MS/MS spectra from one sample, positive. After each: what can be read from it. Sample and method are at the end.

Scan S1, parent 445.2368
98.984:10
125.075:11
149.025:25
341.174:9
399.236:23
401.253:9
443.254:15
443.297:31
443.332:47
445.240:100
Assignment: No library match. No confident formula. Retention time: 9.2 min.

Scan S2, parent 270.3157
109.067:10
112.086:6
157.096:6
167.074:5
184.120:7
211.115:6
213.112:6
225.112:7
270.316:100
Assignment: Ion formula probably C18H40N+. Retention time: 9.2 min.

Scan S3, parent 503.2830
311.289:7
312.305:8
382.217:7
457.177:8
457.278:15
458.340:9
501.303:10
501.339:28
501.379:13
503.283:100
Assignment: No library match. No confident formula. Precursor loses CH2O2 to 457.278. Retention time: 9.3 min.

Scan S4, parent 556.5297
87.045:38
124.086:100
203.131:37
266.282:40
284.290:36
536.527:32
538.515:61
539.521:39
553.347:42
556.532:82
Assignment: Ion formula C34H70NO4+; adduct and structure open. This scan alone may not settle the call. Some main peaks are unassigned, so the spectrum may be mixed. Retention time: 9.3 min.

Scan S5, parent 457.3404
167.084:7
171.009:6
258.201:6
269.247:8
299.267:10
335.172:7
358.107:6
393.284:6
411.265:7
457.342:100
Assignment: Ion formula probably C28H45N2O3+. This scan alone may not settle the call. Retention time: 9.3 min.

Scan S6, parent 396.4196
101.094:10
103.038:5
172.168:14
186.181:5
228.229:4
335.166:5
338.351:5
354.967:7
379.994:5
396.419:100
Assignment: Ion formula probably C26H54NO+. This scan alone may not settle the call. Retention time: 9.4 min.

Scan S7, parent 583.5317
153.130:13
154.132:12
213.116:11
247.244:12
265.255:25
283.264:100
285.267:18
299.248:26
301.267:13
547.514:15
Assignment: Ion formula C36H71O5+; adduct and structure open. This scan alone may not settle the call. Retention time: 9.5 min.

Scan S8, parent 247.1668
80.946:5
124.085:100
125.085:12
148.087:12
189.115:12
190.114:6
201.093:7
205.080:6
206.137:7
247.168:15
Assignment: Ion formula probably C12H19N6+. This scan alone may not settle the call. Some main peaks are unassigned, so the spectrum may be mixed. Retention time: 9.5 min.

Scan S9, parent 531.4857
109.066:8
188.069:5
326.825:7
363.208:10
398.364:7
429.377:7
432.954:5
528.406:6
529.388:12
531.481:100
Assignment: Ion formula C32H64N2NaO2+; adduct and structure open. This ion alone may not settle the call. Retention time: 9.7 min.

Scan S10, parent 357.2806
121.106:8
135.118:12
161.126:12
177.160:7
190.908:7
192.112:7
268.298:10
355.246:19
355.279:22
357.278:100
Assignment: Ion formula C24H37O2+; adduct and structure open. This scan alone may not settle the call. Retention time: 9.7 min.

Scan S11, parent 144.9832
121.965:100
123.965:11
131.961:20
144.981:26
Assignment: Ion formula probably C5H2N2NaS+. This scan alone may not settle the call. Some main peaks are unassigned, so the spectrum may be mixed. Retention time: 9.7 min.

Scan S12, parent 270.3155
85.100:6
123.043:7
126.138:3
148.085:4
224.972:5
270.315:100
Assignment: Ion formula C18H40N+; adduct and structure open. Retention time: 9.8 min.

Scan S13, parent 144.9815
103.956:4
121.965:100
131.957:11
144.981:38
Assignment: Likely inorganic or metal-containing ion. Confidence 0.80. Retention time: 9.8 min.

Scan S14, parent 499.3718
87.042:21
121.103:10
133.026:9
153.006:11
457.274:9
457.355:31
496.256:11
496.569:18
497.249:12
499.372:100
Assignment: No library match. No confident formula. Retention time: 9.9 min.

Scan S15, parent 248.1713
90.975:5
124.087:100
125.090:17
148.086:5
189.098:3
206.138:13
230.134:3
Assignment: Ion formula probably C12H19N6+. What was isolated is the M+1 isotope of that ion. Confidence 0.77. Retention time: 9.9 min.

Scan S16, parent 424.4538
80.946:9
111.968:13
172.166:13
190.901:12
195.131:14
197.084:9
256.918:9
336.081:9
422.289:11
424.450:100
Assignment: Ion formula probably C28H58NO+. This scan alone may not settle the call. Retention time: 9.9 min.

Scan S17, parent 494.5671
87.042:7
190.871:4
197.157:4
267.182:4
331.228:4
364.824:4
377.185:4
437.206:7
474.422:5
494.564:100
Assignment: Ion formula probably C34H72N+. This scan alone may not settle the call. Retention time: 10.1 min.

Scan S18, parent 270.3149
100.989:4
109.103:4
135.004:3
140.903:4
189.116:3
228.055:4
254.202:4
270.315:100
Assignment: Ion formula probably C18H40N+. Retention time: 10.1 min.

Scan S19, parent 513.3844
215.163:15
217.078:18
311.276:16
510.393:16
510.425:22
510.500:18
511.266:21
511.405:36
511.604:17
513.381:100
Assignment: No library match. No confident formula. Retention time: 10.2 min.

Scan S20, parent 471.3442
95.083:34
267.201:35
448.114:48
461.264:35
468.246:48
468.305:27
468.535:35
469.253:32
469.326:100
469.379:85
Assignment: Ion formula probably C30H47O4+. This scan alone may not settle the call. Retention time: 10.2 min.

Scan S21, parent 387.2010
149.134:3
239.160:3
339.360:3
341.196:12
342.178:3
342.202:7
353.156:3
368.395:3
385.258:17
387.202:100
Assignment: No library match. No confident formula. Precursor loses CH3NO to 342.178, CH2O2 to 341.196. Retention time: 10.2 min.

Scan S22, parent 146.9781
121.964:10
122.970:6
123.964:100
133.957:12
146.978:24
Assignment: Likely inorganic or metal-containing ion. Confidence 0.80. Retention time: 10.3 min.

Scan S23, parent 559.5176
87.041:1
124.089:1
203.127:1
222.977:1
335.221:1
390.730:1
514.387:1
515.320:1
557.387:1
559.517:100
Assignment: Ion formula probably C34H68N2NaO2+. This ion alone may not settle the call. Retention time: 10.4 min.

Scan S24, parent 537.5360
281.295:28 (C18H37N2+)
282.279:100 (C18H36NO+)
283.283:27
299.305:27 (C18H39N2O+)
300.306:5
479.317:6
537.535:66 (C34H69N2O2+ precursor)
Assignment: [M+H]+ of C34H68N2O2; a weak lead is N-[2-(hexadecanoylamino)ethyl]hexadecanamide, CCCCCCCCCCCCCCCC(=O)NCCNC(=O)CCCCCCCCCCCCCCC or something close to it. This scan alone may not settle the call. Confidence 0.63. Retention time: 10.4 min.
Candidates for C34H68N2O2 [M+H]+, with the chance of each: N-[2-(hexadecanoylamino)ethyl]hexadecanamide, CCCCCCCCCCCCCCCC(=O)NCCNC(=O)CCCCCCCCCCCCCCC 63%; other 37%

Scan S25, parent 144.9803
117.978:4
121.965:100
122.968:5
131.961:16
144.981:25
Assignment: Likely inorganic or metal-containing ion. Confidence 0.80. Retention time: 10.4 min.

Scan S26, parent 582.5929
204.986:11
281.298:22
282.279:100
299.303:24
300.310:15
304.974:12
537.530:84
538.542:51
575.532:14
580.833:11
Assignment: Ion formula probably C36H76N3O2+. This scan alone may not settle the call. Retention time: 10.4 min.

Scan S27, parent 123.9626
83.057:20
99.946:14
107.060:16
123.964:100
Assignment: Likely inorganic or metal-containing ion. This scan alone may not settle the call. Confidence 0.69. Retention time: 10.4 min.

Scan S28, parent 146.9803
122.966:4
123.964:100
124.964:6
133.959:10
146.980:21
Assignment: Likely inorganic or metal-containing ion. Confidence 0.80. Retention time: 10.4 min.

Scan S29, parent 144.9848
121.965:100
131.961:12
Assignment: Likely inorganic or metal-containing ion. This scan alone may not settle the call. Confidence 0.57. Retention time: 10.5 min.

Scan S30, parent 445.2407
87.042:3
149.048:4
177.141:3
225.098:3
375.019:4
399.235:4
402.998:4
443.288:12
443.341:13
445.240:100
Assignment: Ion formula probably C27H30FN4O+. This scan alone may not settle the call. Retention time: 10.5 min.

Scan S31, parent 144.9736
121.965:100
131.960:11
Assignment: Likely inorganic or metal-containing ion. Confidence 0.80. Retention time: 10.5 min.

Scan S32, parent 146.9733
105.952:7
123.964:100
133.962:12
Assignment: Likely inorganic or metal-containing ion. Confidence 0.80. Retention time: 10.5 min.

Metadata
Source: Homo sapiens
Instrument: maXis impact HD
Extract: 90% ethanol-water
Material: stool (fecal swab)
Method: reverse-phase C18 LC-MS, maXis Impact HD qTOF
Project: American Gut Phase 1 - Metabolomics
